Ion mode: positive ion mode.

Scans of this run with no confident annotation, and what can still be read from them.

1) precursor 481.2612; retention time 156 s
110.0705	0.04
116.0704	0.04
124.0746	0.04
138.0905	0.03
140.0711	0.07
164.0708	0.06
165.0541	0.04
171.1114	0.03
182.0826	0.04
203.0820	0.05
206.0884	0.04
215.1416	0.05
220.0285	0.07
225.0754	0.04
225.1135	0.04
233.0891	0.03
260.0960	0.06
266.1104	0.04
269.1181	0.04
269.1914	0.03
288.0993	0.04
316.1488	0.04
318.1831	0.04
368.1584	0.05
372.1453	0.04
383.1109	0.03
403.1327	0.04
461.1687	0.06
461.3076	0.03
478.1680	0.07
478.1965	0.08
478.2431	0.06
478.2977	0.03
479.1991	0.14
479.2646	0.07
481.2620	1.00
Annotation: Ion formula probably C20H42NaO11+. Another ion of the same compound would help confirm this.

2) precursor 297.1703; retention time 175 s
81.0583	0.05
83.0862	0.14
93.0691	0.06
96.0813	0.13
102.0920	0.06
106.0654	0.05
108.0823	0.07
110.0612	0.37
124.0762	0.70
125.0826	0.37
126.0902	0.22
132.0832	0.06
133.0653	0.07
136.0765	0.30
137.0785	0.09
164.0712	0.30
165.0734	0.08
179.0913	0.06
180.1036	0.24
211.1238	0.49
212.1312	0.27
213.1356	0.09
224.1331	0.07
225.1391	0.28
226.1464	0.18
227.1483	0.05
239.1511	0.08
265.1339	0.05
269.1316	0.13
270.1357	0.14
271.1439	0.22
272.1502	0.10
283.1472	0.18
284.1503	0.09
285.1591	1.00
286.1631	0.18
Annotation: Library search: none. No confident formula. Small ions: 136.0765 C8H10NO+, 125.0826 C5H9N4+, 124.0762 C7H10NO+, 102.0920 C5H12NO+, 96.0813 C6H10N+, 83.0862 C6H11+.

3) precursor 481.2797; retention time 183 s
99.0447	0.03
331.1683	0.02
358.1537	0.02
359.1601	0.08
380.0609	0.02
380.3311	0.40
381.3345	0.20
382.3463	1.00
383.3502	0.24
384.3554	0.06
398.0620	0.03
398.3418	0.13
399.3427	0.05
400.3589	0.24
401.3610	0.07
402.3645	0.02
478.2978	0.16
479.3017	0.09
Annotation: Ion formula probably C26H41O8+. A better scan would help confirm this. Much of the strong signal is not assigned to this ion.

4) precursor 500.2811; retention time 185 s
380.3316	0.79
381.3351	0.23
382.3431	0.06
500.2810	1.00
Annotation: Ion formula probably C27H43NNaO4S+.

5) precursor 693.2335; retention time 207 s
137.0606	0.15 = C8H9O2+
147.0450	0.03
151.0393	1.00 = C8H7O3+
152.0412	0.04
163.0751	0.07 = C10H11O2+
175.0752	0.06 = C11H11O2+
187.0778	0.04
189.0541	0.08 = C11H9O3+
191.0711	0.06 = C11H11O3+
203.0711	0.04
219.0646	0.05 = C12H11O4+
231.0646	0.09 = C13H11O4+
259.0975	0.07 = C15H15O4+
287.0926	0.03
291.0979	0.03
295.0976	0.04 = C18H15O4+
297.1127	0.14 = C18H17O4+
307.0938	0.03
309.1108	0.03
321.1150	0.06
323.1260	0.06
325.1102	0.03
335.1274	0.04 = C21H19O4+
339.1239	0.09 = C20H19O5+
341.1064	0.10
342.1074	0.03
343.1103	0.03
351.1196	0.05
353.1378	0.04 = C21H21O5+
355.1187	0.04
367.0858	0.06
381.1302	0.04
417.1374	0.03
419.1472	0.04
553.1826	0.04
693.2309	0.06 = C40H37O11+ precursor
Annotation: Ion formula probably C40H37O11+. Another ion of the same compound would help confirm this. Confidence 0.53.

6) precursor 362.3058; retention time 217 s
91.0549	0.42 = C7H7+
92.0594	0.05
93.0621	0.02
119.0850	0.21 = C9H11+
120.0874	0.02
136.1121	0.02
143.0933	0.03
151.0407	0.03
165.9924	0.02
270.2428	0.88 = C16H32NO2+ (C7H8 lost)
271.2455	0.10
305.1310	0.02
362.3057	1.00 = C23H40NO2+ precursor
Annotation: Tentatively C[N+](C)(CCCCCCCCCCCCCC(=O)O)Cc1ccccc1 or a related isomer (C23H40NO2, [M]+). Confidence 0.59.
Candidates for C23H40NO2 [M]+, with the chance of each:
C[N+](C)(CCCCCCCCCCCCCC(=O)O)Cc1ccccc1, p=59%
Benzyl-(1-ethoxycarbonyl-undecyl)-dimethyl-ammonium, CCCCCCCCCCC(C(=O)OCC)[N+](C)(C)Cc1ccccc1, p=3%
none of these, p=38%

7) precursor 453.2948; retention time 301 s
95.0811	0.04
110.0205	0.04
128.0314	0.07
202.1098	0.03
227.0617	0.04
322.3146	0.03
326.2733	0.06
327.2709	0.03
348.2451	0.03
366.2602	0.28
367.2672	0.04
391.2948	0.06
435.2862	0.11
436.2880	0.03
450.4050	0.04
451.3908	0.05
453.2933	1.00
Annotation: Ion formula probably C22H42N2NaO6+. A better scan would help confirm this.

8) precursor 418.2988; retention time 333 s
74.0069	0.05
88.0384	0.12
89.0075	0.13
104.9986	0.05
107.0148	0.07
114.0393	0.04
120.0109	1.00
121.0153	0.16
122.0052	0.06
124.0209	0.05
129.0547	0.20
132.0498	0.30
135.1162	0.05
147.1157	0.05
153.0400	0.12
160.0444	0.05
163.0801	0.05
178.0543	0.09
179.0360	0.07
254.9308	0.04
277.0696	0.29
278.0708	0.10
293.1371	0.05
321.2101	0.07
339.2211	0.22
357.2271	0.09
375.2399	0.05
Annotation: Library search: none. Ranked ion formulas (unconfirmed): C22H44NO4S+, score 0.11. Small ions: 129.0547 C6H9O3+.

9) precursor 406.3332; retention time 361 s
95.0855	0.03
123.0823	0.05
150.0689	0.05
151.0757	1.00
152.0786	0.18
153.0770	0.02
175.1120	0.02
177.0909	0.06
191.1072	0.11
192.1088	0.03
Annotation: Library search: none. Ranked ion formulas (unconfirmed): C25H44NO3+, score 0.38.

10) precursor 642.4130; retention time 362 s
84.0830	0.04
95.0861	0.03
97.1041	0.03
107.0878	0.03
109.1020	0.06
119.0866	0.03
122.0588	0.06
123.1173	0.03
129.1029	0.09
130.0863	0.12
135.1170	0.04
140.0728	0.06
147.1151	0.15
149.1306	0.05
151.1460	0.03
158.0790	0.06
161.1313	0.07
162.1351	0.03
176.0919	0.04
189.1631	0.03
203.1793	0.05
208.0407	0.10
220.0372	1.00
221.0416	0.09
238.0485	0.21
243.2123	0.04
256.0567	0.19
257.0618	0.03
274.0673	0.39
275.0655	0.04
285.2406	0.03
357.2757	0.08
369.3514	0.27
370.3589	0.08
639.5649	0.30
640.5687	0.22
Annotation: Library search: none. No confident formula. Small ions: 130.0863 C6H12NO2+, 129.1029 C6H13N2O+, 109.1020 C8H13+.

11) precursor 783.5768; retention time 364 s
161.1345	0.07
339.2680	0.10 = C24H35O+
353.2434	0.06
355.2641	0.52 = C24H35O2+
356.2684	0.12
357.2784	1.00 = C24H37O2+
358.2797	0.28
371.2619	0.05
373.2747	0.21 = C24H37O3+
374.2731	0.14
685.4526	0.06
729.5463	0.07 = C48H73O5+ (3 H2O lost)
730.5460	0.09
747.5809	0.05
Annotation: Tentatively CC(CCC(=O)O)C1CCC2C3C(O)CC4CC(OC(=O)CCC(C)C5CCC6C7C(O)CC8CC(O)CCC8(C)C7CC(O)C56C)CCC4(C)C3CCC12C or a related isomer (C48H78O8, [M+H]+). Confidence 0.51.
Candidates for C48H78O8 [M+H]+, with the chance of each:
CC(CCC(=O)O)C1CCC2C3C(O)CC4CC(OC(=O)CCC(C)C5CCC6C7C(O)CC8CC(O)CCC8(C)C7CC(O)C56C)CCC4(C)C3CCC12C, p=24%
CC(CCC(=O)OC1CCC2(C)C(C1)CC(O)C1C2CC(O)C2(C)C(C(C)CCC(=O)O)CCC12)C1CCC2C3CCC4CC(O)CCC4(C)C3CC(O)C12C, p=12%
CC(CCC(=O)OC1CCC2(C)C(C1)CC(O)C1C2CC(O)C2(C)C(C(C)CCC(=O)O)CCC12)C1CCC2C3C(O)CC4CC(O)CCC4(C)C3CCC12C, p=7%
none of these, p=57%

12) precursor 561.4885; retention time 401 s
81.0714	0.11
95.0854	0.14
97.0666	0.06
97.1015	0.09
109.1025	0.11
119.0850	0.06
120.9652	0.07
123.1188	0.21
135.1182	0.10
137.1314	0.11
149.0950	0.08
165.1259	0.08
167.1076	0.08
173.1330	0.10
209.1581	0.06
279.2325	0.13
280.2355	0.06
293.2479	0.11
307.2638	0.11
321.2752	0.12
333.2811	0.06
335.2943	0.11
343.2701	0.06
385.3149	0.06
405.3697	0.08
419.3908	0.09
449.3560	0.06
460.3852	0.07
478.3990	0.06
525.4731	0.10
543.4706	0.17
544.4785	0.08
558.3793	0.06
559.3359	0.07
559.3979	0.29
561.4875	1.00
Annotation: Ion formula probably C36H65O4+.

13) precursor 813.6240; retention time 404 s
129.0910	0.04
145.1002	0.03
215.1790	0.03
253.1947	0.06 = C19H25+
255.2117	0.03
277.2127	0.03
323.2731	0.02
339.2639	0.02
349.2910	0.08
357.2802	0.26 = C24H37O2+
358.2828	0.07
367.3007	0.11 = C26H39O+
368.3050	0.03
385.3113	1.00 = C26H41O2+
386.3131	0.30
387.3181	0.03
741.5854	0.04 = C50H77O4+ (H8O4 lost)
742.5861	0.02
759.5968	0.02
777.6017	0.02
Annotation: Ion formula probably C50H85O8+. Class: Steroids and steroid derivatives. Confidence 0.67.

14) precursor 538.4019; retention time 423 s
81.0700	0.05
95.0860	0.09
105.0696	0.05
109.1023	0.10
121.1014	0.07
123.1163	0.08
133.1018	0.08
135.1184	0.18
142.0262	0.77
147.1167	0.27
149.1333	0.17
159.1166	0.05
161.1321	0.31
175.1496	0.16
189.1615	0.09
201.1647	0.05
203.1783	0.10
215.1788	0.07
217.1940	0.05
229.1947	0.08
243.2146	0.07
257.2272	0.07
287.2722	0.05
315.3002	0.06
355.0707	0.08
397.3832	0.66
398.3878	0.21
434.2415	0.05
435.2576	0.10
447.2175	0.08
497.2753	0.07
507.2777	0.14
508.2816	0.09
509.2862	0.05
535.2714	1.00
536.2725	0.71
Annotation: Composition C31H57NO4P+; not identified further.

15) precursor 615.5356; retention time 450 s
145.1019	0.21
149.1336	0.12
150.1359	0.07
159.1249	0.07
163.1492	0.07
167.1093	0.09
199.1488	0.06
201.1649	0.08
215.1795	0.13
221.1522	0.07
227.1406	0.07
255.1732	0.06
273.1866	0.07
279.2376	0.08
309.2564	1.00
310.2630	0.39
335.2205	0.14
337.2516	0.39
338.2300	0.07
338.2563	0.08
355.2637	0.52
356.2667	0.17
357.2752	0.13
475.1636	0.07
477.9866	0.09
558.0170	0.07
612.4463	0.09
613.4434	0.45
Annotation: Ion formula probably C40H71O4+.
